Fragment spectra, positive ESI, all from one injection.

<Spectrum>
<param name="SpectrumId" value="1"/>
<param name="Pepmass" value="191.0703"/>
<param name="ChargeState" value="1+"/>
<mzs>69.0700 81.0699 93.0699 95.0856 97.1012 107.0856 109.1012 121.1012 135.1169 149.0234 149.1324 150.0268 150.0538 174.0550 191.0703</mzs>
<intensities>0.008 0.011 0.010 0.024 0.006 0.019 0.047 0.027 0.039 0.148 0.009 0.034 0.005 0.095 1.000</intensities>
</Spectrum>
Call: Precursor loses C3H6 to 149.0234. Ion formula C11H11O3+; adduct and structure open. Possibly formed in the source. Observed at 9.2 min.

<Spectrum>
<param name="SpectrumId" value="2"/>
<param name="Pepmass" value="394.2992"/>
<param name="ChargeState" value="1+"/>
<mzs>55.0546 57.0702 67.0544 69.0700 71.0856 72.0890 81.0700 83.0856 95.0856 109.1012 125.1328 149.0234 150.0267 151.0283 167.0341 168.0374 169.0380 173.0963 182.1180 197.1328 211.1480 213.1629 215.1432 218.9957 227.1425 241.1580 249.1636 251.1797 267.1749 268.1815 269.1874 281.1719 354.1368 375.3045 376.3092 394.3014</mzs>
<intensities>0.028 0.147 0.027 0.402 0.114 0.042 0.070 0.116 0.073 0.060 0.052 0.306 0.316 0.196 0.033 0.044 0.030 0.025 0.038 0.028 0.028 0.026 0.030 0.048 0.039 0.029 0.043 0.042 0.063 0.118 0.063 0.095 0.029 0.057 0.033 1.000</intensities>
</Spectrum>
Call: By mass alone: 95.0856 C7H11+, 83.0856 C6H11+, 71.0856 C5H11+, 69.0700 C5H9+, 57.0702 C4H9+. Observed at 9.2 min.

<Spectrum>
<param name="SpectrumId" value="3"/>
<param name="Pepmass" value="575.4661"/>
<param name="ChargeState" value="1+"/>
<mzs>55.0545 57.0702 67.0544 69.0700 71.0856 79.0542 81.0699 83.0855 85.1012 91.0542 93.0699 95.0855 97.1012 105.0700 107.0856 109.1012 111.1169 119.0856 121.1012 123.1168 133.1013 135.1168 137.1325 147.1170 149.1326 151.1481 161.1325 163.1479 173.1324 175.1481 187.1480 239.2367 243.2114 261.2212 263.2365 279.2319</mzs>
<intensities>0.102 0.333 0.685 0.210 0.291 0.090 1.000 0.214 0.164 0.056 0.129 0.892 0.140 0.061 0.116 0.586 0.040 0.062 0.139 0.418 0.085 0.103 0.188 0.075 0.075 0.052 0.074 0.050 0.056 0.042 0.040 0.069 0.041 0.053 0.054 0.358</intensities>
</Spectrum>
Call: Tentative composition C36H63O5+. Observed at 9.3 min.

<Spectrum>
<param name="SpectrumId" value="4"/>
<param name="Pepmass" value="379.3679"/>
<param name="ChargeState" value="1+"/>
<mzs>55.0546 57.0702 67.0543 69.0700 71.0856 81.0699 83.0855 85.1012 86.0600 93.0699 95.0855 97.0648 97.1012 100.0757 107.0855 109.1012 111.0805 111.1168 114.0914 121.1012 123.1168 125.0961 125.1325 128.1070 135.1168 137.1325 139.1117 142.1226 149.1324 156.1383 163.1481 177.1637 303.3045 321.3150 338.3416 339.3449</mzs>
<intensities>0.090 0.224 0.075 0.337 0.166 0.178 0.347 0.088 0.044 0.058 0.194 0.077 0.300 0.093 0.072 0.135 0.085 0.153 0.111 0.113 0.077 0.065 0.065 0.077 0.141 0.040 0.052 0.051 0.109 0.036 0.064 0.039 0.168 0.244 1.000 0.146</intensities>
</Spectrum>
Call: Tentative composition C24H47N2O+. This ion alone may not settle the call. Estimated probability 0.57. Observed at 9.3 min.

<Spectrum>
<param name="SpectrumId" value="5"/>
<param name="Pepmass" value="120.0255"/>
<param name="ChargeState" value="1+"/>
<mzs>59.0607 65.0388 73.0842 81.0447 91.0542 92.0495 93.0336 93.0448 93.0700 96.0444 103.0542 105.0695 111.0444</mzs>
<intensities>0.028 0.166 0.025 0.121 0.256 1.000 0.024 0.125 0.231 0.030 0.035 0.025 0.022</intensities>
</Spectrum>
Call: Unknown. Observed at 9.3 min.

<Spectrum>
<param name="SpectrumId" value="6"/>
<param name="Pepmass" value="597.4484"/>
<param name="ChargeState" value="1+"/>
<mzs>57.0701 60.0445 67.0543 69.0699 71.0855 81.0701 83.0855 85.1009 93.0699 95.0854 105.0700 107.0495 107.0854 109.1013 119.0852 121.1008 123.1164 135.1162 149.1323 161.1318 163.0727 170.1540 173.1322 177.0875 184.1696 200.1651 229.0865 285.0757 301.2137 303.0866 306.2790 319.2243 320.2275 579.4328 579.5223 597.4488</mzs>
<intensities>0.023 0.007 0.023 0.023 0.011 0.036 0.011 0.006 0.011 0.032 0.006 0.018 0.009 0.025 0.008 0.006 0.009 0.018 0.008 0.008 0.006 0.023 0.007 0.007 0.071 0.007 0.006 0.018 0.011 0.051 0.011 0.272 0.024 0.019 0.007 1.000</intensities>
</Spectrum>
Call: Main product ions: 319.2243 C18H32NaO3+, 81.0701 C6H9+. Tentative composition C36H62NaO5+. Estimated probability 0.66. Observed at 9.3 min.
Ranked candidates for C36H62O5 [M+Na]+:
CCC=CCC=CCC(O)CCCCCCCCC(=O)OC(CC=CCC=CCC)CCCCCCCCC(=O)O: 0.09
CCCCCC1OC1CC=CCCCCCCCC(=O)OC(=O)CCCCCCCC=CCC1OC1CCCCC (in silico): 0.07
CCC=CCCC(O)CC=CCCCCCCCC(=O)OC(CC=CCCCCCCCC(=O)O)CCC=CCC: 0.03
not listed: 0.81

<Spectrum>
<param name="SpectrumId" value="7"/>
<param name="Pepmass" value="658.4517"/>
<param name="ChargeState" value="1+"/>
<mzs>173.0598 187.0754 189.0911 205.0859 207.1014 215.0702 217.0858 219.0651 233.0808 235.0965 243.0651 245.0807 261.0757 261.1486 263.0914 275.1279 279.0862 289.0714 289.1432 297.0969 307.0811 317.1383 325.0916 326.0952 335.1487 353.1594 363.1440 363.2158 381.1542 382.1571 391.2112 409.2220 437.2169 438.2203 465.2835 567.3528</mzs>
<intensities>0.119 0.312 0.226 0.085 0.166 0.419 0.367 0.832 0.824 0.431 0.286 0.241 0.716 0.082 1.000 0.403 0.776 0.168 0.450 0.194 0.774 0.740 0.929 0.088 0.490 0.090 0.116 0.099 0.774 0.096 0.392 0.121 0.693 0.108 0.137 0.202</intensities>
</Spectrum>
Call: Fragment formulas: 325.0916 C15H17O8+, 263.0914 C14H15O5+, 219.0651 C12H11O4+. Tentative composition C35H64NO10+. Estimated probability 0.67. Observed at 9.3 min.

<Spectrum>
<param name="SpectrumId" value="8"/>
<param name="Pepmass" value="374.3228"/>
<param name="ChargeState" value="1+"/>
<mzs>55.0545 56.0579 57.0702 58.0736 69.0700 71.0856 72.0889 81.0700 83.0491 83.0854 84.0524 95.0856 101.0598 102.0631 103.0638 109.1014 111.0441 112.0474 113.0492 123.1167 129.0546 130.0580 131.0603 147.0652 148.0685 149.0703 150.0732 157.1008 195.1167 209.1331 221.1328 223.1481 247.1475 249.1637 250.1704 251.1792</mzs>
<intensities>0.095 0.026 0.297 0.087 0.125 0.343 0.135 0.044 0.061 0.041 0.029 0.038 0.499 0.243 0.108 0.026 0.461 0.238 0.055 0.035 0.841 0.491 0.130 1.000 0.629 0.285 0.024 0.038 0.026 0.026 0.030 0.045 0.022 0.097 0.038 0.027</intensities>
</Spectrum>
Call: By mass alone: 147.0652 C6H11O4+, 129.0546 C6H9O3+, 111.0441 C6H7O2+, 101.0598 C5H9O2+, 71.0856 C5H11+. Observed at 9.3 min.

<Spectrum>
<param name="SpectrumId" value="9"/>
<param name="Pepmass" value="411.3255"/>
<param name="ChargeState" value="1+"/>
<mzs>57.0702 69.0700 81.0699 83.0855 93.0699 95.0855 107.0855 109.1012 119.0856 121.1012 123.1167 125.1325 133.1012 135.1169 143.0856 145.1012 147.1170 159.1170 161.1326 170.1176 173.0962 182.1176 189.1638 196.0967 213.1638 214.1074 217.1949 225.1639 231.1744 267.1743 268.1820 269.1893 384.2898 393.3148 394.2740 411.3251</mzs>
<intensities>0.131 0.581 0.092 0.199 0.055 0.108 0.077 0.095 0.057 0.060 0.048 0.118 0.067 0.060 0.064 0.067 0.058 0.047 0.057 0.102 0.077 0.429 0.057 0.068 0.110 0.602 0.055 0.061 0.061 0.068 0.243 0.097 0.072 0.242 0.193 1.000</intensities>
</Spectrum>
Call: Precursor loses H2O to 393.3148. Ion formula C28H43O2+; adduct and structure open. This scan alone may not settle the call. Estimated probability 0.94. Observed at 9.3 min.
Ranked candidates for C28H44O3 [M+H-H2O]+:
Ergosterol peroxide, CC(C)C(C)C=CC(C)C1CCC2C1(C)CCC1C23C=CC2(CC(O)CCC12C)OO3: 0.07
CC(C)C(C)C=CC(C)C1CCC2C(=CC3OOCC4=C3CC(O)CC4)CCCC21C: 0.04
not listed: 0.89

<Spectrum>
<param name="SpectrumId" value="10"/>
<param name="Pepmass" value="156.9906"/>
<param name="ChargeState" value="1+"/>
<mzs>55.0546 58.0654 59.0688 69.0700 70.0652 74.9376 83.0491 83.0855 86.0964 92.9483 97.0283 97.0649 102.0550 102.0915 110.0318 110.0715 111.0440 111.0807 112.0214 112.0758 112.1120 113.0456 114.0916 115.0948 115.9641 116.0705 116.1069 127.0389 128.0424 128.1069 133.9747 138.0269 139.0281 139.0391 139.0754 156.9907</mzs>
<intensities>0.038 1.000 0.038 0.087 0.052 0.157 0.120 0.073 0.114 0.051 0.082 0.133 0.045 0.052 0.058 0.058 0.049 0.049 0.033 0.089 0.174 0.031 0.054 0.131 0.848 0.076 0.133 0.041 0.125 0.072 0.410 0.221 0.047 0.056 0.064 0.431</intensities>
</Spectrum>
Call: Unassigned. Observed at 9.3 min.

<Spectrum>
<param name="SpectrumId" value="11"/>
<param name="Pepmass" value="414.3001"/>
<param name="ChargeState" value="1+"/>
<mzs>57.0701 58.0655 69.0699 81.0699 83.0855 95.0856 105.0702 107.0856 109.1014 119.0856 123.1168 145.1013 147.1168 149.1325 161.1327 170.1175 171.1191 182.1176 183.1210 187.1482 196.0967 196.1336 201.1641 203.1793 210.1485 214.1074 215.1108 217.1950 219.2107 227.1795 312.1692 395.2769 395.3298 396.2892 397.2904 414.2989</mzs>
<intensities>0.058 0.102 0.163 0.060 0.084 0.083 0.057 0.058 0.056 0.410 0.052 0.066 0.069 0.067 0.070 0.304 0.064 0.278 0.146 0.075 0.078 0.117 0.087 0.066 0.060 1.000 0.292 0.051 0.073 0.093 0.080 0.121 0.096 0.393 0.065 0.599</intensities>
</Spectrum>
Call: Precursor loses H2O to 396.2892. Assigned ions: 396.2892 C26H38NO2+, 170.1175 C9H16NO2+, 119.0856 C9H11+. Likely formula C26H39NO3 ([M+H]+, ion C26H40NO3+). Estimated probability 0.97. Observed at 9.3 min.
Ranked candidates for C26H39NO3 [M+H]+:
CC=C(C)C1C=CC2CC(C)CC(C)C2C1C(O)=C1C(=O)C(C(C)CC)N(C)C1=O: 0.28
Trichobotrysin E, CC=C(C)C1C(C)=CC2CCCC(C)C2C1C(O)=C1C(=O)C(C(C)CC)N(C)C1=O: 0.17
not listed: 0.55

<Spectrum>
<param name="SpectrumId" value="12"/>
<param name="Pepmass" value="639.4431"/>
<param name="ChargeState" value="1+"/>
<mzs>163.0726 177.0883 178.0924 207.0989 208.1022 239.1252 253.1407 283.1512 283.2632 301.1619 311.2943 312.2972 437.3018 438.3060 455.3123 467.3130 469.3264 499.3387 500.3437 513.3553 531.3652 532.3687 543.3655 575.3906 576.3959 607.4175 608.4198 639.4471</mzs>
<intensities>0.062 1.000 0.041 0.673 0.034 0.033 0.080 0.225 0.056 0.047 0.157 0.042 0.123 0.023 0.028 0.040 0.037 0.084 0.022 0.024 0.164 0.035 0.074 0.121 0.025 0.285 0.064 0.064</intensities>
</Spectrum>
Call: Precursor loses CH4O to 607.4175. Observed at 9.3 min.

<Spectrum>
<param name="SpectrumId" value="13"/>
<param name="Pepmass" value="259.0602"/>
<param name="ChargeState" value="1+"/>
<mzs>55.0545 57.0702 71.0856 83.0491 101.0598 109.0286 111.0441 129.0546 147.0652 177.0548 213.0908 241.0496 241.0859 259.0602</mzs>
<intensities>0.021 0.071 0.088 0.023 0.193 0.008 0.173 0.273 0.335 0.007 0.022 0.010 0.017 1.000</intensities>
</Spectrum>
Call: Tentative composition C14H11O5+. Observed at 9.3 min.

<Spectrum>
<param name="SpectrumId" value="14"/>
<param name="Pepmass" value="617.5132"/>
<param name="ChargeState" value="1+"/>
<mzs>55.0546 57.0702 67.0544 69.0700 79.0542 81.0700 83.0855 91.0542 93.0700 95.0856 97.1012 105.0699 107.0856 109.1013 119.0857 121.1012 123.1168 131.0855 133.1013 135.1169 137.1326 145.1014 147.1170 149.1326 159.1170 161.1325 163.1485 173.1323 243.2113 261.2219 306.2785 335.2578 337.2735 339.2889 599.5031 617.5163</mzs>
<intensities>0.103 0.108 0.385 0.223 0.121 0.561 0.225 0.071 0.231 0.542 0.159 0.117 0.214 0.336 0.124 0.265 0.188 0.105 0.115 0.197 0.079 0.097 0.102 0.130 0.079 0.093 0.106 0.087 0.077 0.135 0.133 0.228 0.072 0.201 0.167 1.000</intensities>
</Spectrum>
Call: Precursor loses H2O to 599.5031. Fragment formulas: 95.0856 C7H11+, 81.0700 C6H9+, 67.0544 C5H7+. Tentative composition C39H69O5+. Estimated probability 0.70. Observed at 9.3 min.

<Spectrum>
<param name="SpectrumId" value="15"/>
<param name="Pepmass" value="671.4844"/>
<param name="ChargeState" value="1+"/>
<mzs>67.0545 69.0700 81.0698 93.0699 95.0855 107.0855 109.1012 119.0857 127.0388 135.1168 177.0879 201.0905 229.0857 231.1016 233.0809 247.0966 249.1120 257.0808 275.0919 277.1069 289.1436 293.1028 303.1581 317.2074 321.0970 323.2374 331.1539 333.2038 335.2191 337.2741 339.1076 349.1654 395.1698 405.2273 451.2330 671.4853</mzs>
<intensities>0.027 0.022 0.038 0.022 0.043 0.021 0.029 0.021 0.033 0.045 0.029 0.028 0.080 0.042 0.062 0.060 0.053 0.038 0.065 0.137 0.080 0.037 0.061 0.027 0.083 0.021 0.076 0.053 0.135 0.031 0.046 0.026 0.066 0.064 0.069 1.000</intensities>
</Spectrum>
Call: Tentative composition C39H68NaO7+. This scan alone may not settle the call. Estimated probability 0.61. Observed at 9.4 min.

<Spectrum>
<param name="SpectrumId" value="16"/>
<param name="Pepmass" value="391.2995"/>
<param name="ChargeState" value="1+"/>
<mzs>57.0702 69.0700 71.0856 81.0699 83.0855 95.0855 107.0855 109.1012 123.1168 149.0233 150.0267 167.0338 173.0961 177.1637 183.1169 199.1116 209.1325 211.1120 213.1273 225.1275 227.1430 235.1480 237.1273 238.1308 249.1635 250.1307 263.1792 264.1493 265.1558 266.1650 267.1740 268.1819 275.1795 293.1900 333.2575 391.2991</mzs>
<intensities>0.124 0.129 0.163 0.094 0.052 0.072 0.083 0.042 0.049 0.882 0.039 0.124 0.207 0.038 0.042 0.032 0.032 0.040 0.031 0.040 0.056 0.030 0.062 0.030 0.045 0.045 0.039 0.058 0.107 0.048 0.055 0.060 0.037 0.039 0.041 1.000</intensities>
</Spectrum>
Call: Tentative composition C28H39O+. This ion alone may not settle the call. Observed at 9.4 min.

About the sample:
Organism: Alternaria
MS platform: Q Exactive
Study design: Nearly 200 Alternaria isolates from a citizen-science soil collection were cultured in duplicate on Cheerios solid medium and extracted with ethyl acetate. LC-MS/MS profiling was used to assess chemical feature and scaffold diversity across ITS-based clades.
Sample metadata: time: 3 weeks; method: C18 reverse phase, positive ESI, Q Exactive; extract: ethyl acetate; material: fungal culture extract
Title: Chemical and Genetic Fungal Diversity
Keywords: LCMS, ALTERNARIA
